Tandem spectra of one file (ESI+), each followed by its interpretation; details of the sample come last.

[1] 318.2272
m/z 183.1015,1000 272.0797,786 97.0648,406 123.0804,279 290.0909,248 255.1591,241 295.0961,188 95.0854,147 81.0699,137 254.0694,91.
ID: Composition C16H32NO5+; not identified further. This scan alone may not settle the call. Much of the strong signal is not assigned to this ion. RT = 4.2 min

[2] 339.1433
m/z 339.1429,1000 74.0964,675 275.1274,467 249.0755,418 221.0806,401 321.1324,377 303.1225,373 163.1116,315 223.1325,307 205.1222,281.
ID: Precursor loses H2O to 321.1324, 2 H2O to 303.1225, CH2O2 + H2O to 275.1274, C6H8O6 to 163.1116. Fragments: 275.1274 C16H19O4+, 249.0755 C13H13O5+, 221.0806 C12H13O4+. C17H23O7+; most likely C17H22O7 as [M+H]+. No structure assigned. RT = 4.2 min

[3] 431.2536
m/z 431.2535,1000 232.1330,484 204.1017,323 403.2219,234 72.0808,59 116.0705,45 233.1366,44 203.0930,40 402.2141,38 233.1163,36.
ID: Precursor loses C2H4 to 403.2219. Peaks explained: 232.1330 C14H18NO2+, 204.1017 C12H14NO2+. Best ion formula, uncertain: C24H35N2O5+. RT = 4.3 min

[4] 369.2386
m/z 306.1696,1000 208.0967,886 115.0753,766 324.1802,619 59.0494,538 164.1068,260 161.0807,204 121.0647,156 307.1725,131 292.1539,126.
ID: Precursor loses C2H7N to 324.1802. Assigned ions: 324.1802 C17H26NO5+, 306.1696 C17H24NO4+, 208.0967 C11H14NO3+, 115.0753 C6H11O2+. C19H33N2O5+; most likely C19H29NO5 as [M+NH4]+. No structure assigned. RT = 4.3 min

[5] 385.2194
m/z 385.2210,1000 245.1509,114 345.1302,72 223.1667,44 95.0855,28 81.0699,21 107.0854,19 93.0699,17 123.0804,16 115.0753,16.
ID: Precursor loses C6H10O5 to 223.1667. Low-mass fragments fit 107.0854 C8H11+, 95.0855 C7H11+, 81.0699 C6H9+. Formula: undetermined. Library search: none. RT = 4.3 min

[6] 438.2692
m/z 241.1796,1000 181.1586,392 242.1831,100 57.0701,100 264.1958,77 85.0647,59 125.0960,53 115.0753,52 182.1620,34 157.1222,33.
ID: Low-mass fragments fit 125.0960 C8H13O+, 85.0647 C5H9O+, 57.0701 C4H9+. Formula: undetermined. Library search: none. RT = 4.4 min

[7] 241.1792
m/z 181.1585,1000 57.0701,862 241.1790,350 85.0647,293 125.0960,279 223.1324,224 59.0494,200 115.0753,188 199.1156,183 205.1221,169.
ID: Precursor loses C2H4O2 to 181.1585. Peaks explained: 181.1585 C12H21O+, 57.0701 C4H9+. C14H25O3+; most likely C14H24O3 as [M+H]+. No structure assigned. RT = 4.4 min

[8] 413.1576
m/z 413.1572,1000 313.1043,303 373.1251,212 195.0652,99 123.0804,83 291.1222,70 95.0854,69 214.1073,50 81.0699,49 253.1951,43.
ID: Low-mass fragments fit 123.0804 C8H11O+, 95.0854 C7H11+, 81.0699 C6H9+. Formula: undetermined. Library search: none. RT = 4.4 min

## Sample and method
Source: Alternaria
Mass spectrometer: Q Exactive
Sample metadata: extract: ethyl acetate; material: fungal culture extract; time: 3 weeks; method: C18 reverse phase, positive ESI, Q Exactive
Dataset: Chemical and Genetic Fungal Diversity
Repository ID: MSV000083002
